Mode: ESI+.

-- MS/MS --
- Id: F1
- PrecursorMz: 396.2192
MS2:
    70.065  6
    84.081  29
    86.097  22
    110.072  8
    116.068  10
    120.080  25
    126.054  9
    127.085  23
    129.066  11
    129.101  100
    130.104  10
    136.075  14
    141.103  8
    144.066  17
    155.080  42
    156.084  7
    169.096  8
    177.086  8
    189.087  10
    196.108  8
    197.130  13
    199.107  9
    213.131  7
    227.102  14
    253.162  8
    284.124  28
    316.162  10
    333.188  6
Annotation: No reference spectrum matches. No confident formula. Small ions: 144.066 C6H10NO3+, 120.080 C8H10N+, 86.097 C5H12N+, 84.081 C5H10N+, 70.065 C4H8N+. Often a marker: 120.080 (phenylalanine immonium), 86.097 (leucine or isoleucine immonium), 84.081 (lysine or pipecolate immonium); isomers are possible. Elutes at 186 s.

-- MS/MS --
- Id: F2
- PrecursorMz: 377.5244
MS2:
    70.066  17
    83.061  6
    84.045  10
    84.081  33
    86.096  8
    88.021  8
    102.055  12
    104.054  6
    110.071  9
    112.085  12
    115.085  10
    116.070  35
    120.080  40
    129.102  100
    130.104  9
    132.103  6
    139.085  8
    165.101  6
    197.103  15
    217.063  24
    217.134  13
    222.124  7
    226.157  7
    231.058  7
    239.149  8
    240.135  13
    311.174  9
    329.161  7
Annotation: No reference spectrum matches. No confident formula. Small ions: 132.103 C6H14NO2+, 116.070 C5H10NO2+, 115.085 C5H11N2O+, 102.055 C4H8NO2+, 86.096 C5H12N+, 84.081 C5H10N+, 84.045 C4H6NO+, 83.061 C4H7N2+, 70.066 C4H8N+. Often a marker: 84.081 (lysine or pipecolate immonium), 70.066 (proline immonium); isomers are possible. Elutes at 182 s.

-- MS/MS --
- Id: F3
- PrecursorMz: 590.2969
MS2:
    104.052  14
    129.102  71
    158.094  13
    168.075  13 (C7H10N3O2+)
    169.060  12 (C7H9N2O3+)
    175.108  12 (C7H15N2O3+)
    186.086  64 (C7H12N3O3+)
    187.089  9
    189.086  12 (C7H13N2O4+)
    203.121  18
    231.111  12 (C13H15N2O2+)
    239.150  13
    240.134  29 (C11H18N3O3+)
    257.160  22 (C11H21N4O3+)
    267.146  15
    268.127  23 (C12H18N3O4+)
    285.156  100 (C12H21N4O4+)
    286.156  12
    323.172  17
    345.179  9 (C19H25N2O4+)
    373.277  11
    398.184  12
    399.168  12
    416.195  17
    458.259  21
    515.262  10 (C30H35N4O4+ loss of C2H5NO2)
    572.286  14 (C32H38N5O5+ loss of H2O)
    590.306  9
Annotation: Ion formula probably C32H40N5O6+. This ion alone may not settle the call. Confidence 0.51. Elutes at 188 s.

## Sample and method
Source given for the study: food metagenome
Mass spectrometer: maXis
Sample metadata: extract: ethanol; method: C18 reversed-phase UHPLC, maXis Impact, positive mode; material: turkey
Study: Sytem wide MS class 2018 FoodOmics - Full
